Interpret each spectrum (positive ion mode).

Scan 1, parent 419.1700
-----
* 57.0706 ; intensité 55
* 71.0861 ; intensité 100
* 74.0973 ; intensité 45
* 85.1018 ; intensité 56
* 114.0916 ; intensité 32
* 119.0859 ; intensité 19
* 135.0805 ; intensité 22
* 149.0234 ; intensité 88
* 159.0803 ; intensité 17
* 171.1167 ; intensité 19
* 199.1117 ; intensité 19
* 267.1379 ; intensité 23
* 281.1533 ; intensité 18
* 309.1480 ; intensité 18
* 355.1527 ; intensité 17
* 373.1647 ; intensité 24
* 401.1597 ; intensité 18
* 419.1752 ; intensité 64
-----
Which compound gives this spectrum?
Best ion formula, uncertain: C22H27O8+. Confidence 0.79. RT = 5.1 min.
Peaks: 419.1752 C22H27O8+ precursor | 401.1597 C22H25O7+ loss of H2O | 199.1117 C14H15O+ | 171.1167 C13H15+ | 159.0803 C11H11O+ | 149.0234 C8H5O3+ | 135.0805 C9H11O+ | 119.0859 C9H11+ | 85.1018 C6H13+ | 71.0861 C5H11+ | 57.0706 C4H9+

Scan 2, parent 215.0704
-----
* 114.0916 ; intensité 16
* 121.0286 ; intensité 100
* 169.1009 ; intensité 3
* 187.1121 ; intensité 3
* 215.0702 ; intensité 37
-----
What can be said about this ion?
Tentatively Phenyl salicylate, O=C(Oc1ccccc1)c1ccccc1O (C13H10O3, [M+H]+). This scan alone may not settle the call. Confidence 0.57. RT = 5.1 min.
Peaks: 215.0702 C13H11O3+ precursor | 121.0286 C7H5O2+ loss of C6H6O
Structure candidates for C13H10O3 [M+H]+, most likely first: Phenyl salicylate, O=C(Oc1ccccc1)c1ccccc1O: 0.57 | 4,4'-Dihydroxybenzophenone, O=C(c1ccc(O)cc1)c1ccc(O)cc1: 0.09 | 2,2'-Dihydroxybenzophenone, O=C(c1ccccc1O)c1ccccc1O: 0.03 | other: 0.31

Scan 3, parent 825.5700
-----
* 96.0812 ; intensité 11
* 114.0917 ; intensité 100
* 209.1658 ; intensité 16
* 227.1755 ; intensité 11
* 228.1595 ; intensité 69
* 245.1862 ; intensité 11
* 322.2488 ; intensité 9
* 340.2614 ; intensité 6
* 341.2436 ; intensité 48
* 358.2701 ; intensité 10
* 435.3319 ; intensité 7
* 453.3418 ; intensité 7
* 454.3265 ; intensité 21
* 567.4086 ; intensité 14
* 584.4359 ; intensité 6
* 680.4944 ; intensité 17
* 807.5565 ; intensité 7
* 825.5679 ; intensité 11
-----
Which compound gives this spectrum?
Fragments with one fitting formula: 114.0917 C6H12NO+, 96.0812 C6H10N+. RT = 5.1 min

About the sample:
Source given for the study: environmental samples
Acquired on: Q Exactive HF
Preparation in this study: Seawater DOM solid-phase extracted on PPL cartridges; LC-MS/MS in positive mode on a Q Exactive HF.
Method: LC-MS/MS positive mode, Q Exactive HF
Setting: incubation experiment E1
Extract: PPL solid-phase extraction
Material: seawater dissolved organic matter
Study: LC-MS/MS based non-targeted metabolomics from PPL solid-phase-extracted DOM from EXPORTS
Keywords: DOM, LC-MS/MS
